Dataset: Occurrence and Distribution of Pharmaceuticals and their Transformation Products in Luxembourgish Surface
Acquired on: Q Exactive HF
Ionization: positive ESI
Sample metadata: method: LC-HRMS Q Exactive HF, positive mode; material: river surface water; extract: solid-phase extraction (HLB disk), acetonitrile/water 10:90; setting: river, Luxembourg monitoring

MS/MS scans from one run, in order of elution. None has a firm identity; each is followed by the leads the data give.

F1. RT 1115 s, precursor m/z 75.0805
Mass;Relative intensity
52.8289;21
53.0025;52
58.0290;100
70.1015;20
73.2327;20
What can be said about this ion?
C4H11O+; most likely C4H10O as [M+H]+. No structure assigned.

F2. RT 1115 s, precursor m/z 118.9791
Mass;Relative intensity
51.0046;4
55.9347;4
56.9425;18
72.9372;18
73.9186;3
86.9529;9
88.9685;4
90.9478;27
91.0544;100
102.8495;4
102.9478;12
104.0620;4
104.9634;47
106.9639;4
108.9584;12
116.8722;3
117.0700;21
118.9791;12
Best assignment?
Mass differences fit C2H4 to 90.9478, C2H6O to 72.9372.

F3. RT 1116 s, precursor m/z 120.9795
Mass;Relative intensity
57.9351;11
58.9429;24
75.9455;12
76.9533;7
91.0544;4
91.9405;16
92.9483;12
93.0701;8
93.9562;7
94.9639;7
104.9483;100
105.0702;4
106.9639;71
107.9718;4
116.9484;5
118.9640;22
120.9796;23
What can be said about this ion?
Reads as inorganic or metal-containing ion. (p = 0.80)

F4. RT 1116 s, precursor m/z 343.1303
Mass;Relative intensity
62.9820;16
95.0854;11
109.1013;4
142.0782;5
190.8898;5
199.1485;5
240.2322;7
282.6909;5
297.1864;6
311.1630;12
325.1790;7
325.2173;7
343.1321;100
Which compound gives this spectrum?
Ion formula probably C21H20NaO3+. This ion alone may not settle the call.

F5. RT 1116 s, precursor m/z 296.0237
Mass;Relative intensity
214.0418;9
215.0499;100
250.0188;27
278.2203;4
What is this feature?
[M+H]+ of C14H11Cl2NO2, probably Diclofenac, O=C(O)Cc1ccccc1Nc1c(Cl)cccc1Cl. Class: Benzene and substituted derivatives. (p = 0.80).
Peak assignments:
250.0188: C13H10Cl2N+ loss of CH2O2
215.0499: C13H10ClN+•
214.0418: C13H9ClN+ loss of CH3ClO2
Chance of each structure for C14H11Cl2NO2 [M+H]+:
Diclofenac, O=C(O)Cc1ccccc1Nc1c(Cl)cccc1Cl (0.80)
2-[3-amino-2-(2,6-dichlorophenyl)phenyl]acetic acid, Nc1cccc(CC(=O)O)c1-c1c(Cl)cccc1Cl (0.05)
something else (0.15)

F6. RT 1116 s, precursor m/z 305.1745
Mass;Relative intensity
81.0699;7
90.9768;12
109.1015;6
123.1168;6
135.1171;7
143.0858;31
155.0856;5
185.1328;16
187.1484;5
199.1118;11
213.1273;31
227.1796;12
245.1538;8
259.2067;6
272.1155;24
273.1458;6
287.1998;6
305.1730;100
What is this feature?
Ion formula probably C18H25O4+. (p = 0.81).
Peak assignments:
305.1730: C18H25O4+ (precursor)
245.1538: C16H21O2+ loss of C2H4O2
227.1796: C17H23+ loss of CH2O4
213.1273: C15H17O+ loss of C3H8O3
199.1118: C14H15O+
187.1484: C14H19+
185.1328: C14H17+
155.0856: C12H11+
143.0858: C11H11+
135.1171: C10H15+
123.1168: C9H15+
109.1015: C8H13+
81.0699: C6H9+

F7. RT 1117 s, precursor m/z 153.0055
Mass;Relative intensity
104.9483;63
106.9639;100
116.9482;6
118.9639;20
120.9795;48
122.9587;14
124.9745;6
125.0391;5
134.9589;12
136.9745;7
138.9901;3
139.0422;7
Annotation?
Reads as inorganic or metal-containing ion. (p = 0.80)

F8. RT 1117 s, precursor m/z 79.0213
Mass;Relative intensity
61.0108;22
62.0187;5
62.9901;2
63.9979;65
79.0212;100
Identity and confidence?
Best structure, with high confidence: Dimethyl sulfoxide, C[S+](C)[O-] (C2H6OS, [M+H]+). (p = 0.90).
Peak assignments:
79.0212: C2H7OS+ (precursor)
61.0108: C2H5S+ loss of H2O
Chance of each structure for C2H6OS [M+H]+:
Dimethyl sulfoxide, C[S+](C)[O-] (0.90)
something else (0.10)

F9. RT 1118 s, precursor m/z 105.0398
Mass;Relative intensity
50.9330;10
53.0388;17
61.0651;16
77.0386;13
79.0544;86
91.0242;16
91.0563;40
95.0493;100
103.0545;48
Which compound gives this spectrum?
Unknown.

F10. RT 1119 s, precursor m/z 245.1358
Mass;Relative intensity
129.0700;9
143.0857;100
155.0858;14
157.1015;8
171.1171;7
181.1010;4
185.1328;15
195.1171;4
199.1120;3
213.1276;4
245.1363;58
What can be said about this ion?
Tentative formulas, best first: C16H21S+ 0.87. If C16H21S+: peaks explained: 185.1328 C14H17+, 181.1010 C14H13+, 171.1171 C13H15+, 157.1015 C12H13+, 155.0858 C12H11+, 143.0857 C11H11+, 129.0700 C10H9+.

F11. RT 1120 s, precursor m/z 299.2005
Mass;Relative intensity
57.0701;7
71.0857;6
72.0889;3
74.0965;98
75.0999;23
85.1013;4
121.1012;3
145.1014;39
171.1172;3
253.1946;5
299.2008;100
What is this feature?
Ion formula probably C20H27O2+.

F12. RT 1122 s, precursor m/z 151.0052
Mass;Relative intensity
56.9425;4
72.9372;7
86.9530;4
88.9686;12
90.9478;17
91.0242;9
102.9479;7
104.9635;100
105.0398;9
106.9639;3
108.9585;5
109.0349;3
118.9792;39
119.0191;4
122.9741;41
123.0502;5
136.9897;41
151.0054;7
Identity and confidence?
Probably not a sample metabolite as such: iron adduct ion, FeC3H11O3+. (p = 0.97)

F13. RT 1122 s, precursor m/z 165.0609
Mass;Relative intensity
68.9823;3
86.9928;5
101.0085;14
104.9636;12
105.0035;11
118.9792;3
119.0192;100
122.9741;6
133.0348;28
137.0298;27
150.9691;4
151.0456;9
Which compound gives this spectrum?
Probably not a sample metabolite as such: magnesium adduct ion, MgC4H13O5+. (p = 0.79)

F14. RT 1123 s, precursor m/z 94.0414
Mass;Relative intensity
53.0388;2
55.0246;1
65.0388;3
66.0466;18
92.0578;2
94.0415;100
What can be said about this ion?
Mass differences fit CO to 66.0466. Small ions: 65.0388 C5H5+, 53.0388 C4H5+.

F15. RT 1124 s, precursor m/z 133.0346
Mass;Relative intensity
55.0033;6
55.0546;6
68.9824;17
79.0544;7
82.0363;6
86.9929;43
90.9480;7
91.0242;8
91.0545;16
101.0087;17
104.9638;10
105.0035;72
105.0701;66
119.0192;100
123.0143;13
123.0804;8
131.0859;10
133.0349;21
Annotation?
Probably not a sample metabolite as such: magnesium adduct ion, MgC3H9O4+. (p = 0.83)

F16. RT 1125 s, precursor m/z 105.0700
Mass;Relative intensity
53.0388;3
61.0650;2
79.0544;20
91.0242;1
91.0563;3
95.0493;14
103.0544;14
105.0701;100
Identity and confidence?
Ion formula C8H9+; adduct and structure open.

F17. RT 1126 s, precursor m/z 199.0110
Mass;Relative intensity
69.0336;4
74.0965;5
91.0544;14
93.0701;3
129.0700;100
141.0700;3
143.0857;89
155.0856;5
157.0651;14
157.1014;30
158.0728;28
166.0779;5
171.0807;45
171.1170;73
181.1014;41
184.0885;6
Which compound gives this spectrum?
Probably not a sample metabolite as such: nickel adduct ion, NiC4H13O5+. This scan alone may not settle the call. (p = 0.71)

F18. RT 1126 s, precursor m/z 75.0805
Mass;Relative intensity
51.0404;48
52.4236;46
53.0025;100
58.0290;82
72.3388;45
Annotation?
C4H11O+; most likely C4H10O as [M+H]+. No structure assigned.

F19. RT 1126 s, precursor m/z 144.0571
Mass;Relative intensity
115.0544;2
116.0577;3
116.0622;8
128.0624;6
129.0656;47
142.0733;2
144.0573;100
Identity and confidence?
Mass differences fit CO to 116.0622.

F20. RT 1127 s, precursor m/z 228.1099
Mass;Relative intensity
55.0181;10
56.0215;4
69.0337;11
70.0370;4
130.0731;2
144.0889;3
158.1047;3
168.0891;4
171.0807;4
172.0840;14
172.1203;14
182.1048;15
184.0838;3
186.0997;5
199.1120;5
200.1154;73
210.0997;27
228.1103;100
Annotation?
Ion formula C15H15O2+; adduct and structure open. What was isolated is the M+1 isotope of that ion.

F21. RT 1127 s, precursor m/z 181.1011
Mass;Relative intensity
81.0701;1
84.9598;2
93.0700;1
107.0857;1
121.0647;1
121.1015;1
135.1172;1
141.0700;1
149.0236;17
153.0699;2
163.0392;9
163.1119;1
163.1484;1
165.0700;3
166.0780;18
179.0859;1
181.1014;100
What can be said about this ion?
Ion formula C14H13+; adduct and structure open. This ion alone may not settle the call.

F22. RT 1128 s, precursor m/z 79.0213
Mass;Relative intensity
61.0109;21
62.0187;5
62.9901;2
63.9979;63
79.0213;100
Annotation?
Best structure, with high confidence: Dimethyl sulfoxide, C[S+](C)[O-] (C2H6OS, [M+H]+). (p = 0.90).
Peak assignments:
79.0213: C2H7OS+ (precursor)
61.0109: C2H5S+ loss of H2O
Chance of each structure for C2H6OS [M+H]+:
Dimethyl sulfoxide, C[S+](C)[O-] (0.90)
something else (0.10)

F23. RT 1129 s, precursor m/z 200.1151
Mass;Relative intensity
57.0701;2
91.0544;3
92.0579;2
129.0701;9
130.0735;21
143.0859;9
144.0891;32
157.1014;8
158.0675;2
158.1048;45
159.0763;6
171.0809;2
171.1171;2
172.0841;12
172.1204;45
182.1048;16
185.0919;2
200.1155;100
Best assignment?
Ion formula C14H15O+; adduct and structure open. What was isolated is the M+1 isotope of that ion.

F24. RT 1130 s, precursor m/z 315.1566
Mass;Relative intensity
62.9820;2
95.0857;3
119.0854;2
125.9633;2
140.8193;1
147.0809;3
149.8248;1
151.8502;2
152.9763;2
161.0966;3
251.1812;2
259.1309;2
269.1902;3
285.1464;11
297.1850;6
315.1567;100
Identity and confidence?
Ion formula probably C17H24NaO4+. (p = 0.70).
Peak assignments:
315.1567: C17H24NaO4+ (precursor)
285.1464: C16H22NaO3+ loss of CH2O
259.1309: C14H20NaO3+ loss of C3H4O
161.0966: C11H13O+
147.0809: C10H11O+
119.0854: C9H11+
95.0857: C7H11+

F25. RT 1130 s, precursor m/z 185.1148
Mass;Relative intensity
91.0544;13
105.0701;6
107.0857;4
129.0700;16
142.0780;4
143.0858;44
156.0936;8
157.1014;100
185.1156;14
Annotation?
No annotation.
